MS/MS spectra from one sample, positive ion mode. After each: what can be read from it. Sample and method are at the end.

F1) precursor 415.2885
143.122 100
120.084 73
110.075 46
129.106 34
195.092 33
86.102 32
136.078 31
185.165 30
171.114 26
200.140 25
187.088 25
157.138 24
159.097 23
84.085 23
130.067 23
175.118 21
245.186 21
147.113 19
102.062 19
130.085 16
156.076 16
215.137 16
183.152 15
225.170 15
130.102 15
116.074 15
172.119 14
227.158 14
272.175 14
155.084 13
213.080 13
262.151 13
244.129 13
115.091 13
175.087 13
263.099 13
The ion is C20H39N4O5+. This scan alone may not settle the call. Some main peaks are unassigned, so the spectrum may be mixed. Elutes at 3.6 min.

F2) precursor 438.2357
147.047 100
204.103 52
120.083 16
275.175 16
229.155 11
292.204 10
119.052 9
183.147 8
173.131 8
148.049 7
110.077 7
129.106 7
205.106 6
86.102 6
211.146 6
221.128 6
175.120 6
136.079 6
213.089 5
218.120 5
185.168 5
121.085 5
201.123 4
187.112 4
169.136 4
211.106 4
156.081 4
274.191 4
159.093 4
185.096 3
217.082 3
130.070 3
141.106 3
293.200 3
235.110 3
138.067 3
Tentative composition C25H32N3O4+. This scan alone may not settle the call. Some main peaks are unassigned, so the spectrum may be mixed. Elutes at 3.6 min.

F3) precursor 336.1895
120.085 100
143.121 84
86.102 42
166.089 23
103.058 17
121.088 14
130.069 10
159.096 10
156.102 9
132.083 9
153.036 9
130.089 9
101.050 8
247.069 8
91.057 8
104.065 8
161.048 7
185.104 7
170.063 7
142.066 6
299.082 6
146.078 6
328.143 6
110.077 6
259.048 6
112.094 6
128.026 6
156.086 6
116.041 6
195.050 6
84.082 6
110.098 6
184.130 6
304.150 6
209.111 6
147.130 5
The ion is C17H26N3O4+. Some main peaks are unassigned, so the spectrum may be mixed. Elutes at 3.7 min.

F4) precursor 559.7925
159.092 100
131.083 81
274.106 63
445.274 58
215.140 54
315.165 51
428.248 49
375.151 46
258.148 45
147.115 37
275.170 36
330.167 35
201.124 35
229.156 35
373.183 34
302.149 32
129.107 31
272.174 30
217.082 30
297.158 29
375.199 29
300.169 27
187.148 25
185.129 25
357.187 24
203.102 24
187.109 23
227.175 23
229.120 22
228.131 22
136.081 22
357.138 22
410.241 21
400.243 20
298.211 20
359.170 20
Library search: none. No formula scored well. Low-mass fragments fit 159.092 C10H11N2+. Elutes at 3.7 min.

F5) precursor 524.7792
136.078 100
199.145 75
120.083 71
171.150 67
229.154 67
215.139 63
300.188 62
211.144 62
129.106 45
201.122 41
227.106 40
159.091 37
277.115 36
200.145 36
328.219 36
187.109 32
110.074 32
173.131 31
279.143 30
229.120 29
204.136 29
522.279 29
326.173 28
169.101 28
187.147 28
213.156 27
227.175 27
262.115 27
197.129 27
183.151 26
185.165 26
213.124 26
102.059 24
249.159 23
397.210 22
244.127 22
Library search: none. No formula scored well. Low-mass fragments fit 171.150 C9H19N2O+, 169.101 C13H13+, 159.091 C10H11N2+. Elutes at 3.7 min.

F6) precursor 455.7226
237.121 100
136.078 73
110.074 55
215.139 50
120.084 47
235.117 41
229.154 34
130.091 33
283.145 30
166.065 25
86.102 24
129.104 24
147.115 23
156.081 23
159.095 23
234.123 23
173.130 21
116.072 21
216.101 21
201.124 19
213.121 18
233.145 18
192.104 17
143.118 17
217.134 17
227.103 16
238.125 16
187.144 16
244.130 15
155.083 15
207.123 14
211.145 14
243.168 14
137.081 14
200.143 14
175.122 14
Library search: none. No formula scored well. Low-mass fragments fit 156.081 C11H10N+, 143.118 C7H15N2O+. Elutes at 3.7 min.

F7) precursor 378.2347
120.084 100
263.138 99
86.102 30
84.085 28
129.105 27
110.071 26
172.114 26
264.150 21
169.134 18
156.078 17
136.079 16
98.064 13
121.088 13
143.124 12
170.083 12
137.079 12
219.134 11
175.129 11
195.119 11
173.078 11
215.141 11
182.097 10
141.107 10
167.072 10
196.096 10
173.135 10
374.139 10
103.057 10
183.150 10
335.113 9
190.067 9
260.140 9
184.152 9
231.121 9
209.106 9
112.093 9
The ion is C20H32N3O4+. This scan alone may not settle the call. Some main peaks are unassigned, so the spectrum may be mixed. Elutes at 3.7 min.

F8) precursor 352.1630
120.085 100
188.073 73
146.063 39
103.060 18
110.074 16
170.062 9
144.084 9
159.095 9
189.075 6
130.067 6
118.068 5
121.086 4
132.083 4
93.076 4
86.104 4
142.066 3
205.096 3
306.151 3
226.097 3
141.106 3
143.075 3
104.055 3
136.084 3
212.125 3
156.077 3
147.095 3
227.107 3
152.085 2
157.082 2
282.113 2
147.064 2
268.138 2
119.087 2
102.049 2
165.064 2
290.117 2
The ion is C20H22N3O3+. This scan alone may not settle the call. Some main peaks are unassigned, so the spectrum may be mixed. Elutes at 3.7 min.

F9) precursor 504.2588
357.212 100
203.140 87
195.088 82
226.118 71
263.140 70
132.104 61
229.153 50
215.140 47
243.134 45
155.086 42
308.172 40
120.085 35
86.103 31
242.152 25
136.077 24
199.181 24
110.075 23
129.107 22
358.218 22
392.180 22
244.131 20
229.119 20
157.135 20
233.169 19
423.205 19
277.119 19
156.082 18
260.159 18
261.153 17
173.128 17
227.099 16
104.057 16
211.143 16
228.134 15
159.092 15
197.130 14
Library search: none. No formula scored well. Low-mass fragments fit 159.092 C10H11N2+, 155.086 C12H11+. Elutes at 3.7 min.

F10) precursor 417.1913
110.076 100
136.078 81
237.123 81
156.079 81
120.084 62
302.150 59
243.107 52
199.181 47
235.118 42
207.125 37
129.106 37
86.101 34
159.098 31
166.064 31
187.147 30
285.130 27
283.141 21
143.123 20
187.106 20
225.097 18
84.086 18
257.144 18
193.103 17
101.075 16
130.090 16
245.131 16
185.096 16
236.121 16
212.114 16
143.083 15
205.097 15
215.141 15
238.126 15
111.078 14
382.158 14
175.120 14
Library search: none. No formula scored well. Precursor loses H2O + NH3 to 382.158. Elutes at 3.7 min.

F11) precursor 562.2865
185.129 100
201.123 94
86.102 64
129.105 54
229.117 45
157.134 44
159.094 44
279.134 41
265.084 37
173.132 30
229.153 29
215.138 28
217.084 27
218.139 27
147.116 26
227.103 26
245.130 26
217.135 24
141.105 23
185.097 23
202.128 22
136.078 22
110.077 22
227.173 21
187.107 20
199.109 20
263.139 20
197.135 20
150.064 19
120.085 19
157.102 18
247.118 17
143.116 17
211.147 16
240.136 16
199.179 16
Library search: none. No formula scored well. Low-mass fragments fit 173.132 C13H17+, 157.134 C8H17N2O+, 157.102 C12H13+, 147.116 C11H15+. Elutes at 3.8 min.

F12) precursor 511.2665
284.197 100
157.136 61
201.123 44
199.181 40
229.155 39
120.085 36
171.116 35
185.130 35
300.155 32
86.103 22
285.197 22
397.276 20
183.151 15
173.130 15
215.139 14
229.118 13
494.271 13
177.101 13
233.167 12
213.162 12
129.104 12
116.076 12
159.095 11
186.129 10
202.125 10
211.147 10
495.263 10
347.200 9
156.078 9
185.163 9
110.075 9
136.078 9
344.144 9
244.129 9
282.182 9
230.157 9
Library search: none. No formula scored well. Low-mass fragments fit 171.116 C13H15+. Elutes at 3.8 min.

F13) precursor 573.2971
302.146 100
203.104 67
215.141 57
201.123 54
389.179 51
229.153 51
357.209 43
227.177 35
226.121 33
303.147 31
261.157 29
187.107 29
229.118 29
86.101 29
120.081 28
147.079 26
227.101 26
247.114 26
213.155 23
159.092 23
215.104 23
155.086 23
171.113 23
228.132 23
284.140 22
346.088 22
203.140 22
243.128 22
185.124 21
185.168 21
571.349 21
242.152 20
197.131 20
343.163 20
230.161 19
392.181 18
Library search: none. No formula scored well. Low-mass fragments fit 155.086 C12H11+, 120.081 C8H10N+. Elutes at 3.8 min.

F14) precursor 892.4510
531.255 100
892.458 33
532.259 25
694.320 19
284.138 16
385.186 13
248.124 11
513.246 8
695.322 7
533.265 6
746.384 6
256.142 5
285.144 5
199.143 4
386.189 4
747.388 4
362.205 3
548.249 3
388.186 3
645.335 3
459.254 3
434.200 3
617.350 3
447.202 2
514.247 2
[M+H]+ of C44H61N9O11; probably CC(C)C(N)C(=O)NC(C(=O)NC(Cc1ccc(O)cc1)C(=O)N1CCCC1C(=O)NC(Cc1c[nH]c2ccccc12)C(=O)NC(C(=O)NC(CCC(N)=O)C(=O)O)C(C)O)C(C)C or a near isomer. Class: Polypeptides. Confidence 0.76. Elutes at 3.8 min.
Ranked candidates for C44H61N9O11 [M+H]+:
  CC(C)C(N)C(=O)NC(C(=O)NC(Cc1ccc(O)cc1)C(=O)N1CCCC1C(=O)NC(Cc1c[nH]c2ccccc12)C(=O)NC(C(=O)NC(CCC(N)=O)C(=O)O)C(C)O)C(C)C 76%
  something else 24%

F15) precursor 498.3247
229.154 100 C11H21N2O3+
143.120 43
120.086 22
86.103 20
230.157 15
129.103 14 C6H13N2O+
171.116 12 C13H15+
175.118 12
215.141 10 C13H17N3+•
84.086 9
141.105 9
183.149 9 C10H19N2O+
286.151 9 C11H20N5O4+
159.093 8
263.136 8 C9H19N4O5+
110.076 8
199.110 8
213.092 8 C14H13O2+
155.081 8 C7H11N2O2+
199.181 7 C11H23N2O+
136.079 7
216.094 7
211.145 7 C11H19N2O2+
227.111 7
130.066 6 C9H8N+
226.120 6
130.107 6
213.162 6
187.114 6
201.123 5 C9H17N2O3+
187.078 5
215.117 5 C13H15N2O+
235.116 5
258.145 5 C11H20N3O4+
101.074 5
173.132 5 C13H17+
Tentative composition C24H44N5O6+. Confidence 0.79. Elutes at 3.8 min.

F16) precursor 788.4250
272.160 100
517.275 92
370.207 65
419.229 43
489.280 38
788.428 36 C37H58N9O10+ (precursor)
242.150 30 C11H20N3O3+
472.251 26 C19H34N7O7+
518.280 26
299.170 22
344.193 16
276.133 16 C14H18N3O3+
197.128 15 C10H17N2O2+
387.164 15
259.177 14 C11H23N4O3+
420.226 13
389.217 13
169.136 13
245.128 12 C14H17N2O2+
490.286 12
361.221 10
500.253 10 C25H34N5O6+
273.163 10
371.206 9
231.111 9
713.399 9 C35H53N8O8+ (loss of C2H5NO2)
342.212 8
547.287 7
404.192 7
714.406 7
446.239 7
248.140 7 C13H18N3O2+
473.256 7
499.265 6
614.324 6
120.084 6
Tentative composition C37H58N9O10+. Confidence 0.53. Elutes at 3.9 min.

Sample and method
Sample origin: Mus musculus
Acquired on: maXis 4G
Extract: methanol-water (7:3)
Treatment: PLT bile acid gavage
Material: duodenum
Study: Bile acids gavage experiment
